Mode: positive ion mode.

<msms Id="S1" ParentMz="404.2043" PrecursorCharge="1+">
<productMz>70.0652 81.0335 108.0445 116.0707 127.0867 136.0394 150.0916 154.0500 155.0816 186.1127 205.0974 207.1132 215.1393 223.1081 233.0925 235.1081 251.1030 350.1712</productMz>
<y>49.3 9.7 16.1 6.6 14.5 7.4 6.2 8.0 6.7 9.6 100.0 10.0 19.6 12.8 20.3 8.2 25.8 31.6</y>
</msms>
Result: Precursor loses 3 H2O to 350.1712. Low-mass fragments fit 155.0816 C7H11N2O2+, 154.0500 C7H8NO3+, 150.0916 C9H12NO+, 127.0867 C6H11N2O+, 116.0707 C5H10NO2+, 108.0445 C6H6NO+, 81.0335 C5H5O+, 70.0652 C4H8N+. Commonly read as 70.0652 (proline immonium), though other structures fit. Candidate ion formulas, none certain: C18H26N7O4+ 0.12. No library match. Retention time: 1.9 min.

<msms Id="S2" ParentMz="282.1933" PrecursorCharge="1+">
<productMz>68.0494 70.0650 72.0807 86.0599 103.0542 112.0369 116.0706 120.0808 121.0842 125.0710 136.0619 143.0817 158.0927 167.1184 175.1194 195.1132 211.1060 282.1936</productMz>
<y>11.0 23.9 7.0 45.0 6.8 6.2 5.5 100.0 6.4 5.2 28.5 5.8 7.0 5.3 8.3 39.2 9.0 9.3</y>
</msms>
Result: Low-mass fragments fit 167.1184 C9H15N2O+, 158.0927 C6H12N3O2+, 143.0817 C6H11N2O2+, 136.0619 C5H6N5+, 125.0710 C6H9N2O+, 120.0808 C8H10N+, 103.0542 C8H7+, 72.0807 C4H10N+, 70.0650 C4H8N+, 68.0494 C4H6N+. Commonly read as 136.0619 (protonated adenine), 120.0808 (phenylalanine immonium), 70.0650 (proline immonium), though other structures fit. Candidate ion formulas, none certain: C13H24N5O2+ 0.09. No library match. Retention time: 1.8 min.

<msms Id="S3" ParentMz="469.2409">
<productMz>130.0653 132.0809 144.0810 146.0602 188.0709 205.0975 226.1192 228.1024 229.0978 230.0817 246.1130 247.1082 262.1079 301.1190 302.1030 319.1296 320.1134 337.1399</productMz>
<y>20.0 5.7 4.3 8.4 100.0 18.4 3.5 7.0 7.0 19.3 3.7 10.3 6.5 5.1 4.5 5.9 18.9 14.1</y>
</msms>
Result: Ion C20H33N6O7+, likely [M+H]+ of C20H32N6O7; structure open. Likely class: Polypeptides. A better scan would help confirm this. Confidence 0.87. Retention time: 2.0 min.
Fragment ions: m/z 130.0653 C9H8N+; m/z 132.0809 C9H10N+; m/z 144.0810 C10H10N+; m/z 146.0602 C9H8NO+; m/z 188.0709 C11H10NO2+; m/z 205.0975 C11H13N2O2+; m/z 228.1024 C14H14NO2+; m/z 229.0978 C13H13N2O2+; m/z 230.0817 C13H12NO3+; m/z 247.1082 C13H15N2O3+; m/z 262.1079 C14H16NO4+; m/z 319.1296 C16H19N2O5+; m/z 320.1134 C16H18NO6+

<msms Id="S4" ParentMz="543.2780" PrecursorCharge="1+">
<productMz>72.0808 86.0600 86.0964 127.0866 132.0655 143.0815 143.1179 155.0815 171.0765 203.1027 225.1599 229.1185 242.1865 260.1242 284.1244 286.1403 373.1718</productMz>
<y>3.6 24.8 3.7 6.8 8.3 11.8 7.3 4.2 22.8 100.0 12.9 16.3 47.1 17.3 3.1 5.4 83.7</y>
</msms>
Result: Ion C23H39N6O9+, likely [M+H]+ of C23H38N6O9; structure open. Confidence 0.89. Retention time: 2.0 min.
Fragment ions: m/z 86.0600 C4H8NO+; m/z 127.0866 C6H11N2O+; m/z 132.0655 C5H10NO3+; m/z 143.0815 C6H11N2O2+; m/z 143.1179 C7H15N2O+; m/z 155.0815 C7H11N2O2+; m/z 171.0765 C7H11N2O3+; m/z 203.1027 C8H15N2O4+; m/z 225.1599 C12H21N2O2+; m/z 229.1185 C10H17N2O4+; m/z 242.1865 C12H24N3O2+; m/z 260.1242 C10H18N3O5+; m/z 286.1403 C12H20N3O5+; m/z 373.1718 C15H25N4O7+

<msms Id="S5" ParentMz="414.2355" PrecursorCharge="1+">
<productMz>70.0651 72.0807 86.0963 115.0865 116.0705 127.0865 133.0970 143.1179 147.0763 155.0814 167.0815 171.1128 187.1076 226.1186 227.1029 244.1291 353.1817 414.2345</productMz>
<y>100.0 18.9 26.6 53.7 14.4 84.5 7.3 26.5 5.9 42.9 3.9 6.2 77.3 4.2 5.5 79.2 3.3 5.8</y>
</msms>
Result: Tentatively CC(N)C(=O)NC(C(=O)NCC(=O)N1CCCC1C(=O)NC(C)C(=O)O)C(C)C or a related isomer (C18H31N5O6, [M+H]+). Likely class: Polypeptides. Confidence 0.51. Retention time: 2.0 min.
Ranked candidates for C18H31N5O6 [M+H]+: CC(N)C(=O)NC(C(=O)NCC(=O)N1CCCC1C(=O)NC(C)C(=O)O)C(C)C: 0.39; CC(NC(=O)C1CCCN1C(=O)CNC(=O)C(C)NC(=O)C(N)C(C)C)C(=O)O (in silico): 0.03; something else: 0.58
Fragment ions: m/z 70.0651 C4H8N+; m/z 72.0807 C4H10N+; m/z 86.0963 C5H12N+; m/z 115.0865 C5H11N2O+; m/z 116.0705 C5H10NO2+; m/z 127.0865 C6H11N2O+; m/z 133.0970 C5H13N2O2+; m/z 143.1179 C7H15N2O+; m/z 147.0763 C5H11N2O3+; m/z 155.0814 C7H11N2O2+; m/z 171.1128 C8H15N2O2+; m/z 187.1076 C8H15N2O3+; m/z 226.1186 C10H16N3O3+; m/z 227.1029 C10H15N2O4+; m/z 244.1291 C10H18N3O4+; m/z 414.2345 C18H32N5O6+ (precursor)

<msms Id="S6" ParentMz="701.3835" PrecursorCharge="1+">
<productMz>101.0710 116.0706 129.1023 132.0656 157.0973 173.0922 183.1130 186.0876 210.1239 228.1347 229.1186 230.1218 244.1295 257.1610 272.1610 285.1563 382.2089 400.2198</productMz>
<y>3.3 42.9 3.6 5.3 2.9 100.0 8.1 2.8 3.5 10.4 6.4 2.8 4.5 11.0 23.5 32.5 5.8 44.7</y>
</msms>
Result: Tentative composition C30H53N8O11+. This ion alone may not settle the call. Confidence 0.59. Retention time: 2.1 min.
Fragment ions: m/z 116.0706 C5H10NO2+; m/z 132.0656 C5H10NO3+; m/z 173.0922 C7H13N2O3+; m/z 183.1130 C9H15N2O2+; m/z 228.1347 C10H18N3O3+; m/z 229.1186 C10H17N2O4+; m/z 244.1295 C10H18N3O4+; m/z 257.1610 C11H21N4O3+; m/z 382.2089 C17H28N5O5+; m/z 400.2198 C17H30N5O6+

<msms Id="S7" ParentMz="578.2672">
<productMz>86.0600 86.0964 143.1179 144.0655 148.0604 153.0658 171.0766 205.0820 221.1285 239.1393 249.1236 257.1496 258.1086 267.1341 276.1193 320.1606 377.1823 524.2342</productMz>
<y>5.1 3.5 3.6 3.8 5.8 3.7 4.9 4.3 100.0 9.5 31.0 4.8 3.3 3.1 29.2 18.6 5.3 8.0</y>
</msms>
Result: Ion C23H40N5O12+, likely [M+H]+ of C23H39N5O12; structure open. A better scan would help confirm this. Confidence 0.73. Retention time: 2.1 min.
Fragment ions: m/z 86.0600 C4H8NO+; m/z 148.0604 C5H10NO4+; m/z 171.0766 C7H11N2O3+; m/z 205.0820 C7H13N2O5+; m/z 221.1285 C12H17N2O2+; m/z 239.1393 C12H19N2O3+; m/z 249.1236 C13H17N2O3+; m/z 257.1496 C12H21N2O4+; m/z 276.1193 C10H18N3O6+; m/z 320.1606 C16H22N3O4+; m/z 524.2342 C23H34N5O9+ (3 H2O lost)

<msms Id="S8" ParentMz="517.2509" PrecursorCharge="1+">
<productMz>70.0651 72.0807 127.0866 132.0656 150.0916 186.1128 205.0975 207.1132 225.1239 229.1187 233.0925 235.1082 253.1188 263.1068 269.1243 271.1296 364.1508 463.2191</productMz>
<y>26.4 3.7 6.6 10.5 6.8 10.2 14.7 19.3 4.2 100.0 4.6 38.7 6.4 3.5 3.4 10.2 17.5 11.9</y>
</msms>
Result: Precursor loses 3 H2O to 463.2191. Low-mass fragments fit 150.0916 C9H12NO+, 132.0656 C5H10NO3+, 127.0866 C6H11N2O+, 70.0651 C4H8N+. Commonly read as 70.0651 (proline immonium), though other structures fit. Candidate ion formulas, none certain: C22H37N4O10+ 0.36. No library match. Retention time: 1.9 min.

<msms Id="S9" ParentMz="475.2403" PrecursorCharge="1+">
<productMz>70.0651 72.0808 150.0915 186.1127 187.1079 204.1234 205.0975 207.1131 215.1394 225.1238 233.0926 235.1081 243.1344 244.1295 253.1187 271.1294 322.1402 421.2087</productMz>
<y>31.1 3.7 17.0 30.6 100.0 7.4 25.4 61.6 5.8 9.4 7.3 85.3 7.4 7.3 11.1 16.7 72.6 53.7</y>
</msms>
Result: Precursor loses 3 H2O to 421.2087. Low-mass fragments fit 150.0915 C9H12NO+, 70.0651 C4H8N+. Commonly read as 70.0651 (proline immonium), though other structures fit. Candidate ion formulas, none certain: C20H35N4O9+ 0.39. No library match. Retention time: 1.9 min.

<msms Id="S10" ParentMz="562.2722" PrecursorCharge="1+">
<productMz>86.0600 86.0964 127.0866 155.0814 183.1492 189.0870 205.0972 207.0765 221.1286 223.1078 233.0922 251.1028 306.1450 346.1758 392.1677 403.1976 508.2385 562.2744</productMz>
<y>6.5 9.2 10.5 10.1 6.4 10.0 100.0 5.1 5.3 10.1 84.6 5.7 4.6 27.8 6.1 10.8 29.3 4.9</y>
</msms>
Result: Low-mass fragments fit 155.0814 C7H11N2O2+, 127.0866 C6H11N2O+, 86.0964 C5H12N+, 86.0600 C4H8NO+. No formula scored well. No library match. Retention time: 2.2 min.

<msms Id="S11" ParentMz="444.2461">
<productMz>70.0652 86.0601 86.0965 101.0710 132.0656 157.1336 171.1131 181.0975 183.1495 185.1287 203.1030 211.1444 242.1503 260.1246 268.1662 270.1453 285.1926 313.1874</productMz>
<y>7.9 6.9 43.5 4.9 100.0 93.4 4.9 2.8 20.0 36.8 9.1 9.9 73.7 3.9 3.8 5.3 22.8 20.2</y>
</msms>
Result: Ion C19H34N5O7+, likely [M+H]+ of C19H33N5O7; structure open. A better scan would help confirm this. Confidence 0.74. Retention time: 2.0 min.
Fragment ions: m/z 70.0652 C4H8N+; m/z 86.0601 C4H8NO+; m/z 86.0965 C5H12N+; m/z 101.0710 C4H9N2O+; m/z 132.0656 C5H10NO3+; m/z 157.1336 C8H17N2O+; m/z 171.1131 C8H15N2O2+; m/z 183.1495 C10H19N2O+; m/z 185.1287 C9H17N2O2+; m/z 203.1030 C8H15N2O4+; m/z 211.1444 C11H19N2O2+; m/z 242.1503 C11H20N3O3+; m/z 270.1453 C12H20N3O4+; m/z 285.1926 C13H25N4O3+; m/z 313.1874 C14H25N4O4+

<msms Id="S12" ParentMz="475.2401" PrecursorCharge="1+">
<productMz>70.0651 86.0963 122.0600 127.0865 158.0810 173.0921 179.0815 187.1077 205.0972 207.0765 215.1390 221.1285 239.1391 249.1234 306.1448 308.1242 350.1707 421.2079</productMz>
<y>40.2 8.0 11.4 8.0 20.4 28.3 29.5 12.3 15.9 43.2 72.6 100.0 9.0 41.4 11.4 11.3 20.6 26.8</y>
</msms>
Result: Precursor loses 3 H2O to 421.2079. Low-mass fragments fit 173.0921 C7H13N2O3+, 158.0810 C7H12NO3+, 127.0865 C6H11N2O+, 122.0600 C7H8NO+, 86.0963 C5H12N+, 70.0651 C4H8N+. Commonly read as 70.0651 (proline immonium), though other structures fit. No formula scored well. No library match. Retention time: 2.1 min.

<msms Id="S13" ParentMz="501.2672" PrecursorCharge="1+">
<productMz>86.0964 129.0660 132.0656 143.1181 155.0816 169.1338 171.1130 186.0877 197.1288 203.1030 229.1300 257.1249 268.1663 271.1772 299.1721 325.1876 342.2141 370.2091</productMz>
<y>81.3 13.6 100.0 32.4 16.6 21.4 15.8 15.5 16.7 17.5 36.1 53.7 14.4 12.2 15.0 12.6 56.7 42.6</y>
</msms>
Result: Ion C21H37N6O8+, likely [M+H]+ of C21H36N6O8; structure open. Confidence 0.80. Retention time: 2.2 min.
Fragment ions: m/z 86.0964 C5H12N+; m/z 129.0660 C5H9N2O2+; m/z 132.0656 C5H10NO3+; m/z 143.1181 C7H15N2O+; m/z 155.0816 C7H11N2O2+; m/z 169.1338 C9H17N2O+; m/z 171.1130 C8H15N2O2+; m/z 186.0877 C7H12N3O3+; m/z 197.1288 C10H17N2O2+; m/z 203.1030 C8H15N2O4+; m/z 229.1300 C9H17N4O3+; m/z 257.1249 C10H17N4O4+; m/z 268.1663 C13H22N3O3+; m/z 271.1772 C12H23N4O3+; m/z 299.1721 C13H23N4O4+; m/z 325.1876 C15H25N4O4+; m/z 342.2141 C15H28N5O4+; m/z 370.2091 C16H28N5O5+

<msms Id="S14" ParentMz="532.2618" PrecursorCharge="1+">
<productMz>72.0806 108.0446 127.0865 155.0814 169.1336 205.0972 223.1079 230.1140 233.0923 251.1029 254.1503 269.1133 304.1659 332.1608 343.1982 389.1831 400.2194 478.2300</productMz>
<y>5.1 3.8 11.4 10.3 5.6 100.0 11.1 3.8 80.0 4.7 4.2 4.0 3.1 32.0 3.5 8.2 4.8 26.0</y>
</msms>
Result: Tentative composition C22H38N5O10+. A better scan would help confirm this. Confidence 0.73. Retention time: 2.0 min.
Fragment ions: m/z 72.0806 C4H10N+; m/z 127.0865 C6H11N2O+; m/z 155.0814 C7H11N2O2+; m/z 169.1336 C9H17N2O+; m/z 205.0972 C11H13N2O2+; m/z 223.1079 C11H15N2O3+; m/z 233.0923 C12H13N2O3+; m/z 251.1029 C12H15N2O4+; m/z 254.1503 C12H20N3O3+; m/z 332.1608 C19H24O5+•; m/z 389.1831 C19H25N4O5+; m/z 400.2194 C17H30N5O6+; m/z 478.2300 C22H32N5O7+ (3 H2O lost)

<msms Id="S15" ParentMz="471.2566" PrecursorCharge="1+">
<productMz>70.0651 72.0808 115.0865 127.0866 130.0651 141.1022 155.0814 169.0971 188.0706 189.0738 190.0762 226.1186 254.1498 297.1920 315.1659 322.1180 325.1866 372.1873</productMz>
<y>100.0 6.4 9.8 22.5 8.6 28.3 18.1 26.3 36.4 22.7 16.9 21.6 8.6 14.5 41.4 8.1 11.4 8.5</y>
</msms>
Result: Ion C20H35N6O7+, likely [M+H]+ of C20H34N6O7; structure open. Likely class: Polypeptides. Confidence 0.88. Retention time: 2.1 min.
Fragment ions: m/z 70.0651 C4H8N+; m/z 72.0808 C4H10N+; m/z 115.0865 C5H11N2O+; m/z 127.0866 C6H11N2O+; m/z 130.0651 C9H8N+; m/z 141.1022 C7H13N2O+; m/z 155.0814 C7H11N2O2+; m/z 169.0971 C8H13N2O2+; m/z 188.0706 C11H10NO2+; m/z 226.1186 C10H16N3O3+; m/z 254.1498 C12H20N3O3+; m/z 315.1659 C13H23N4O5+; m/z 325.1866 C15H25N4O4+; m/z 372.1873 C15H26N5O6+ (C5H9NO lost)

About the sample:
Organism or sample type: Burkholderia
MS platform: Orbitrap ID-X
Sample: method: Orbitrap ID-X LC-MS/MS; extract: butanol; medium: 2S4G
Study: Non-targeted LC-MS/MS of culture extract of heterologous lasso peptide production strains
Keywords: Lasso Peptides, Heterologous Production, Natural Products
